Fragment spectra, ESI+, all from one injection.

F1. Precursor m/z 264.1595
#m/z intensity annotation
84.0445 1 C4H6NO+
86.0601 1 C4H8NO+
97.0648 1 C6H9O+
98.0601 1 C5H8NO+
101.0599 1 C5H9O2+
110.0601 1 C6H8NO+
111.0442 1 C6H7O2+
126.0549 1 C6H8NO2+
142.0498 2 C6H8NO3+
144.0658 2 C6H10NO3+
176.1072 1 C11H14NO+ (loss of C4H8O2)
190.1229 1 C12H16NO+ (loss of C3H6O2)
204.1028 1 C12H14NO2+ (loss of C3H8O)
218.1181 3 C13H16NO2+ (loss of C2H6O)
220.1342 1 C13H18NO2+ (loss of C2H4O)
228.1034 1
232.1167 2
246.1130 8
246.1288 1
246.1533 2
247.1115 1
264.1599 100 precursor
Which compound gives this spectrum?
Composition C15H22NO3+; not identified further. Eluted at 47 s.

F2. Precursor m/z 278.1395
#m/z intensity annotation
83.0495 1 C5H7O+
95.0493 1 C6H7O+
98.0601 1 C5H8NO+
99.0441 1 C5H7O2+
100.0758 1 C5H10NO+
110.0604 1 C6H8NO+
111.0439 1 C6H7O2+
126.0551 2 C6H8NO2+
156.0657 1 C7H10NO3+
158.0815 2 C7H12NO3+
160.1121 1 C11H14N+
178.0866 1 C10H12NO2+
215.1040 1
218.1176 2 C13H16NO2+ (loss of C2H4O2)
232.0967 1 C13H14NO3+ (loss of C2H6O)
232.1346 2
236.1300 1
260.0890 2
260.1303 3
260.1661 1
261.1241 2
278.1401 100 precursor
Best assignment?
Composition C15H20NO4+; not identified further. Eluted at 48 s.

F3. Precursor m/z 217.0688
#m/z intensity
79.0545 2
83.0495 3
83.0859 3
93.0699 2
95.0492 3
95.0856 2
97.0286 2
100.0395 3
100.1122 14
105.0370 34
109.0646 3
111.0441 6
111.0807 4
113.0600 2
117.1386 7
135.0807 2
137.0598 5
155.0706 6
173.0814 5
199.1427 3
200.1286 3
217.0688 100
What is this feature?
Best ion formula, uncertain: C7H14NaO6+. Another ion of the same compound would help confirm this. Eluted at 48 s.

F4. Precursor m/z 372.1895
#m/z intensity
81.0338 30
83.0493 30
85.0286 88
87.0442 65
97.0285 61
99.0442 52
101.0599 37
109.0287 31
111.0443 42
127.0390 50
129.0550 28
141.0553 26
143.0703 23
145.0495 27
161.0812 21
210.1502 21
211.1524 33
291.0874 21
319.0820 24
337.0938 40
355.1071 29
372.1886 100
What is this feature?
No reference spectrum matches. No formula scored well. Fragments with one fitting formula: 143.0703 C7H11O3+, 141.0553 C7H9O3+, 129.0550 C6H9O3+, 127.0390 C6H7O3+, 111.0443 C6H7O2+, 109.0287 C6H5O2+, 101.0599 C5H9O2+, 99.0442 C5H7O2+, 97.0285 C5H5O2+, 87.0442 C4H7O2+, 85.0286 C4H5O2+, 83.0493 C5H7O+, 81.0338 C5H5O+. Eluted at 48 s.

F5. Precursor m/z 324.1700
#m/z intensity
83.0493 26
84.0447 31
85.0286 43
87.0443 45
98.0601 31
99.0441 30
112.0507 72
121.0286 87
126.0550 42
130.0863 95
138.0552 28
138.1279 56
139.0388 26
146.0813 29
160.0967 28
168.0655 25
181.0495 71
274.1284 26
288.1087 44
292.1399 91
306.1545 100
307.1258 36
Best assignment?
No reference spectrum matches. No formula scored well. Fragments with one fitting formula: 146.0813 C6H12NO3+, 138.1279 C9H16N+, 138.0552 C7H8NO2+, 130.0863 C6H12NO2+, 126.0550 C6H8NO2+, 112.0507 C4H6N3O+, 99.0441 C5H7O2+, 98.0601 C5H8NO+, 87.0443 C4H7O2+, 85.0286 C4H5O2+, 84.0447 C4H6NO+, 83.0493 C5H7O+. Possible markers: 84.0447 (glutamate or glutamine fragment). Eluted at 49 s.

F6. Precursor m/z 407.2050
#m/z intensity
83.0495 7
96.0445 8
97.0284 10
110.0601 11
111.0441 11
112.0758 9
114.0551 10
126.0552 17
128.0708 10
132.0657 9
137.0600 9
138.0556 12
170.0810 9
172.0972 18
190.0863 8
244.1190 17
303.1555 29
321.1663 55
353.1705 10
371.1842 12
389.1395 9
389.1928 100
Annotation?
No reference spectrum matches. No formula scored well. Mass differences fit 2 H2O to 371.1842. Fragments with one fitting formula: 172.0972 C8H14NO3+, 138.0556 C7H8NO2+, 132.0657 C5H10NO3+, 128.0708 C6H10NO2+, 126.0552 C6H8NO2+, 114.0551 C5H8NO2+, 112.0758 C6H10NO+, 111.0441 C6H7O2+, 110.0601 C6H8NO+, 97.0284 C5H5O2+, 96.0445 C5H6NO+, 83.0495 C5H7O+. Eluted at 49 s.

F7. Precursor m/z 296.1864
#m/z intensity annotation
81.0336 1 C5H5O+
83.0493 1 C5H7O+
85.0286 3 C4H5O2+
87.0442 3 C4H7O2+
97.0287 3 C5H5O2+
99.0441 2 C5H7O2+
111.0442 2 C6H7O2+
115.0391 2 C5H7O3+
127.0393 2 C6H7O3+
129.0547 2 C6H9O3+
137.0594 1 C8H9O2+
165.0546 1 C9H9O3+
194.1038 4
232.0972 2
234.1130 1 C13H16NO3+ (loss of C3H10O)
236.1647 1 C14H22NO2+ (loss of C2H4O2)
250.1070 1
278.1034 2
278.1436 1
278.1763 2 C16H24NO3+ (loss of H2O)
279.1285 2
296.1861 100 precursor
Best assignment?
Best ion formula, uncertain: C16H26NO4+. Eluted at 50 s.

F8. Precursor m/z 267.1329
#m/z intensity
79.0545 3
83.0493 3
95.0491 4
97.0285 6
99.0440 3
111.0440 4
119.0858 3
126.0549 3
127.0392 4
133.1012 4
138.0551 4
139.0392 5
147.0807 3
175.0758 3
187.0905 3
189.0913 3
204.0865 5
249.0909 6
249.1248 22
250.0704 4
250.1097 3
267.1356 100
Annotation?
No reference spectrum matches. No formula scored well. Fragments with one fitting formula: 139.0392 C7H7O3+, 138.0551 C7H8NO2+, 133.1012 C10H13+, 127.0392 C6H7O3+, 126.0549 C6H8NO2+, 119.0858 C9H11+, 111.0440 C6H7O2+, 99.0440 C5H7O2+, 97.0285 C5H5O2+, 95.0491 C6H7O+, 83.0493 C5H7O+, 79.0545 C6H7+. Eluted at 51 s.

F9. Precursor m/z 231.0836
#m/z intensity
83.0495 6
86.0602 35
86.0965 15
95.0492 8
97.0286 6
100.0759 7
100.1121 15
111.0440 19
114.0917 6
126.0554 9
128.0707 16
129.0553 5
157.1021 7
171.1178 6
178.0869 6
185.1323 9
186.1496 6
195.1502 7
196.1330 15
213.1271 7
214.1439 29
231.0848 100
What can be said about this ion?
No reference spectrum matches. No formula scored well. Fragments with one fitting formula: 157.1021 C12H13+, 128.0707 C6H10NO2+, 100.0759 C5H10NO+, 95.0492 C6H7O+, 86.0602 C4H8NO+. Eluted at 51 s.

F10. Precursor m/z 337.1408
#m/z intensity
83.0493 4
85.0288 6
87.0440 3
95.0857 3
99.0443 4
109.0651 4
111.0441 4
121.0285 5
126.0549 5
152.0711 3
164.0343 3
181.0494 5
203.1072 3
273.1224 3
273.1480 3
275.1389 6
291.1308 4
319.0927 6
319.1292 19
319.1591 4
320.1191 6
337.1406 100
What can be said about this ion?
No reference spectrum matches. Candidate ion formulas, none certain: C16H21N2O6+ (76% of fragment height). Mass differences fit H2O to 319.1292. Fragments with one fitting formula: 152.0711 C8H10NO2+, 111.0441 C6H7O2+, 109.0651 C7H9O+, 99.0443 C5H7O2+, 95.0857 C7H11+, 87.0440 C4H7O2+, 85.0288 C4H5O2+, 83.0493 C5H7O+. Eluted at 52 s.

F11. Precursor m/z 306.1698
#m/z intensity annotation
85.0286 1 C4H5O2+
95.0493 2 C6H7O+
99.0440 2 C5H7O2+
111.0440 1 C6H7O2+
121.0283 1 C7H5O2+
121.0646 1 C8H9O+
126.0551 2 C6H8NO2+
127.0392 1 C6H7O3+
130.0866 1 C6H12NO2+
138.0548 2 C7H8NO2+
157.1018 1 C12H13+
165.0907 1 C10H13O2+
179.0708 2 C10H11O3+
181.0500 2 C9H9O4+
193.0853 1 C11H13O3+
225.0758 1
242.1219 1
262.1811 2 C16H24NO2+ (loss of CO2)
271.0807 2
288.1263 3
288.1623 3
306.1710 100 precursor
What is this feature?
Best ion formula, uncertain: C17H24NO4+. Eluted at 52 s.

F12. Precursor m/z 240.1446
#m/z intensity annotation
81.0338 14 C5H5O+
83.0492 13 C5H7O+
85.0285 25 C4H5O2+
87.0443 14 C4H7O2+
89.0598 22 C4H9O2+
97.0283 27 C5H5O2+
99.0439 30 C5H7O2+
109.0285 27 C6H5O2+
111.0441 21 C6H7O2+
125.0598 15 C7H9O2+
127.0390 100 C6H7O3+
155.0344 23
169.0500 22
173.0447 17
187.0603 34
195.1230 15 C8H19O5+ (loss of CH3NO)
205.0711 23
205.1224 15
222.0766 23
222.1122 30
222.1492 19
223.0960 13
Which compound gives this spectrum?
Best ion formula, uncertain: C9H22NO6+. The call may need more than this one scan. Eluted at 53 s.

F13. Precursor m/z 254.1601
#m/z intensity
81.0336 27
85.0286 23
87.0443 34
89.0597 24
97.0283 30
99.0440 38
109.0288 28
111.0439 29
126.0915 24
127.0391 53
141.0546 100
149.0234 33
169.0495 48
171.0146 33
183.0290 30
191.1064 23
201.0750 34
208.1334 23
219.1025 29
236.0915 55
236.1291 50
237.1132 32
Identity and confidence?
Best ion formula, uncertain: C10H24NO6+. Another ion of the same compound would help confirm this. Eluted at 53 s.

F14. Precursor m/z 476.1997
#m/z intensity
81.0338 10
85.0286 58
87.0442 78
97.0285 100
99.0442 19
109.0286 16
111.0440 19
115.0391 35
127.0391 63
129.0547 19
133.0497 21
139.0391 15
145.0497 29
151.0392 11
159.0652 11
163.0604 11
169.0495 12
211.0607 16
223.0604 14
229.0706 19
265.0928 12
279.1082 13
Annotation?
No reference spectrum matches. No formula scored well. Fragments with one fitting formula: 139.0391 C7H7O3+, 129.0547 C6H9O3+, 127.0391 C6H7O3+, 115.0391 C5H7O3+, 111.0440 C6H7O2+, 109.0286 C6H5O2+, 99.0442 C5H7O2+, 97.0285 C5H5O2+, 87.0442 C4H7O2+, 85.0286 C4H5O2+, 81.0338 C5H5O+. Eluted at 54 s.

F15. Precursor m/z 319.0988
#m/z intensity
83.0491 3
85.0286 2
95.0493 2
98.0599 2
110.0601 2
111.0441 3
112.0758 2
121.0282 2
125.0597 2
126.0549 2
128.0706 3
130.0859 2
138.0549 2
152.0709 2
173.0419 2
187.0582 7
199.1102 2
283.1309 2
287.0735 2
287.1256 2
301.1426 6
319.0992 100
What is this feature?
Best ion formula, uncertain: C11H20NaO9+. Another ion of the same compound would help confirm this. Eluted at 54 s.

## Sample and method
Source given for the study: environmental samples
Mass spectrometer: Q Exactive
Study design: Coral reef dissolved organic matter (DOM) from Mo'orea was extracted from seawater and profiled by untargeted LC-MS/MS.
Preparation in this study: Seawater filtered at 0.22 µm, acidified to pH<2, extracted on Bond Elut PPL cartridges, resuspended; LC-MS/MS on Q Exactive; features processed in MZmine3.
Method: Q Exactive LC-MS/MS, PPL extract
Setting: coral reef, Mo'orea
Material: seawater DOM (PPL extract)
Data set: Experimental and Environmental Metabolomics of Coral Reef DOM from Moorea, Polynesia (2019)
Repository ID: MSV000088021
